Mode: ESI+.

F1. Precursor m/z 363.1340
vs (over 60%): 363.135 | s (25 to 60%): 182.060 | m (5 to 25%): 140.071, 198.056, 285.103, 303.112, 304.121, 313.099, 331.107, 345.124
Ion C21H19N2O4+, likely [M+H]+ of C21H18N2O4; structure open. Retention time: 84 s.
Peak formulas, by exact mass: 363.135 C21H19N2O4+ (precursor); 345.124 C21H17N2O3+; 331.107 C20H15N2O3+; 313.099 C20H13N2O2+; 303.112 C19H15N2O2+; 285.103 C19H13N2O+; 198.056 C12H8NO2+; 182.060 C12H8NO+; 140.071 C7H10NO2+

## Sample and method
MS platform: LTQ Orbitrap
Preparation in this study: Purified compounds analysed on an LTQ Orbitrap in positive mode.
Material: purified plant natural compounds
Run type: standard
Method: LTQ Orbitrap, positive mode
Project: MSMS-Chooser-[PF077-STDS-01]
Tags: Natural Products, Plant isolated compounds
MassIVE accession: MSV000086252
